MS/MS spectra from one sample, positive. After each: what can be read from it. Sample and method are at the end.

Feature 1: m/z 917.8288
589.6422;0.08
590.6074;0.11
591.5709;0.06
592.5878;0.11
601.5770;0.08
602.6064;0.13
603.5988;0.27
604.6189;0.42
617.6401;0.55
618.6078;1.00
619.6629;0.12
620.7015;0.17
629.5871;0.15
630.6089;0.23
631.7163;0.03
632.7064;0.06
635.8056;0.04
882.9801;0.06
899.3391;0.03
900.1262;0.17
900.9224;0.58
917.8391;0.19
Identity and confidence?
Tentative composition C57H109N2O6+. This ion alone may not settle the call. Elutes at 28.4 min.
Assigned peaks: 917.8391 = C57H109N2O6+ (precursor); 632.7064 = C44H90N+; 630.6089 = C41H78N2O2+•; 629.5871 = C42H77O3+; 601.5770 = C37H77O5+; 591.5709 = C39H75O3+; 589.6422 = C40H81N2+

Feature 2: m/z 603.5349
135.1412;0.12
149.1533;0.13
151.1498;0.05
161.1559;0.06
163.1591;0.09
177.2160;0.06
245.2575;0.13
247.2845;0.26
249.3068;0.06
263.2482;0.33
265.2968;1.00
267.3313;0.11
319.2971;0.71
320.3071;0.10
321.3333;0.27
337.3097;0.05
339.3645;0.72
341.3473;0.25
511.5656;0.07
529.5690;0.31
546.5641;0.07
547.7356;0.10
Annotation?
Tentative composition C39H71O4+. Elutes at 28.3 min.

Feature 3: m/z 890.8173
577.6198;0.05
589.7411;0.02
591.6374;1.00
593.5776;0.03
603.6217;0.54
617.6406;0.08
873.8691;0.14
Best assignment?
Tentative composition C56H108NO6+. This scan alone may not settle the call. Elutes at 28.4 min.

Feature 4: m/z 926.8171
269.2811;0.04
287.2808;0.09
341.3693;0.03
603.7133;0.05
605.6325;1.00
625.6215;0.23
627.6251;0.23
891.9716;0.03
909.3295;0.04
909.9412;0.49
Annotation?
Tentative composition C59H108NO6+. Elutes at 28.1 min.

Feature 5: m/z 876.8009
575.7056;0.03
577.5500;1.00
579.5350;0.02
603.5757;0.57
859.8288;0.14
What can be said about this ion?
The ion is C55H106NO6+. This scan alone may not settle the call. Elutes at 28.2 min.

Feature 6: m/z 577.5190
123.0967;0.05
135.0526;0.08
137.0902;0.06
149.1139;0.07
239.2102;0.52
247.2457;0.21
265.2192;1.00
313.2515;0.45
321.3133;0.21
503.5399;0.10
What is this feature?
The ion is C37H69O4+. This scan alone may not settle the call. Elutes at 28.3 min.

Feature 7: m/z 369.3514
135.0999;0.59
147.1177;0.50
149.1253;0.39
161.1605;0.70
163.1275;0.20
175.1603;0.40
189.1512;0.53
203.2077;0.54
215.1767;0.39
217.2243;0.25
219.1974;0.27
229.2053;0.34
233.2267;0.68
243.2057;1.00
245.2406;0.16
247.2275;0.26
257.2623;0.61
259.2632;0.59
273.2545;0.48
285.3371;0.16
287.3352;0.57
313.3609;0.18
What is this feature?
Tentative composition C27H45+. This scan alone may not settle the call. Much of the strong signal is not assigned to this ion. Elutes at 28.3 min.

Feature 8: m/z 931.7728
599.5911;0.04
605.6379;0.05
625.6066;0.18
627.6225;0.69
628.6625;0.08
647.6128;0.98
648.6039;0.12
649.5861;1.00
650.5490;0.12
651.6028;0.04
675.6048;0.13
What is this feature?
The ion is C59H104NaO6+. This scan alone may not settle the call. Elutes at 28.1 min.

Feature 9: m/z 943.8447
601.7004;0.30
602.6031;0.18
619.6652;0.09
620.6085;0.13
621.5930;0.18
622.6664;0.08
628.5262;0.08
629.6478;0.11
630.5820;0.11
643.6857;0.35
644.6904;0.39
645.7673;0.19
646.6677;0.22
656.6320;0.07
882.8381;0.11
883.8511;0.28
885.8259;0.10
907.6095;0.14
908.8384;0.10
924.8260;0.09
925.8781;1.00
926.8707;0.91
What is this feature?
Tentative composition C59H111N2O6+. This ion alone may not settle the call. Elutes at 28.4 min.

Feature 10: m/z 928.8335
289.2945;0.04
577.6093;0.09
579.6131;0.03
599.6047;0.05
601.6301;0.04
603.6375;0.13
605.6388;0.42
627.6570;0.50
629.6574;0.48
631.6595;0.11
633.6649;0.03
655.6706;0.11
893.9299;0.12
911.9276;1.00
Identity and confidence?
Tentative composition C59H110NO6+. This scan alone may not settle the call. Elutes at 28.4 min.

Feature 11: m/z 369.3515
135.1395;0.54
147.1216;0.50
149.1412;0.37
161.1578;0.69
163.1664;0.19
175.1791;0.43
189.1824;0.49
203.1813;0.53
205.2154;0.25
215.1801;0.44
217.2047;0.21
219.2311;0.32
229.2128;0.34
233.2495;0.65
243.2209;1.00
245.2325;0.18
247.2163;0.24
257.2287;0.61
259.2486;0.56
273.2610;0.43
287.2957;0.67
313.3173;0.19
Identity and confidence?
Tentative composition C27H45+. This scan alone may not settle the call. Much of the strong signal is not assigned to this ion. Elutes at 28.5 min.

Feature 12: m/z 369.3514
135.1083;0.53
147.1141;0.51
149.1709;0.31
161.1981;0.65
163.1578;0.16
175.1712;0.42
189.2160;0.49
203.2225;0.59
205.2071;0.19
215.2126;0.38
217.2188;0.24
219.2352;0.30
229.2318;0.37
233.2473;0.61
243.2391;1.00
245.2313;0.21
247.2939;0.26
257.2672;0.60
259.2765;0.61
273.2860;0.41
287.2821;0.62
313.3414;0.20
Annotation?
The ion is C27H45+. This scan alone may not settle the call. Much of the strong signal is not assigned to this ion. Elutes at 28.2 min.

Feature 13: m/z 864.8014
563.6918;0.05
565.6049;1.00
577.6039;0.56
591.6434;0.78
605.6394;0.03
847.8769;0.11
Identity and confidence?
Tentative composition C54H106NO6+. This scan alone may not settle the call. Elutes at 28.4 min.

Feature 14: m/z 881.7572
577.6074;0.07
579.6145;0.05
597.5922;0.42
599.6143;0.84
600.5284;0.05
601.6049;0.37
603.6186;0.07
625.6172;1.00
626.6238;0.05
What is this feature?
The ion is C55H102NaO6+. This scan alone may not settle the call. Elutes at 28.4 min.

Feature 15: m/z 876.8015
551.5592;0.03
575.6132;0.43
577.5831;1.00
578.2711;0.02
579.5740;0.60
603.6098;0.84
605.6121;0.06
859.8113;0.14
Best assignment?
Tentative composition C55H106NO6+. Elutes at 28.4 min.
Assigned peaks: 603.6098 = C41H79O2+; 579.5740 = C38H75O3+; 575.6132 = C40H79O+

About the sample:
Source: Homo sapiens
Instrument: LTQ Velos ETD
This injection: material: blood plasma; method: LC-MS/MS lipidomics positive mode; clinical group: reference population, no known metabolic disease
Title: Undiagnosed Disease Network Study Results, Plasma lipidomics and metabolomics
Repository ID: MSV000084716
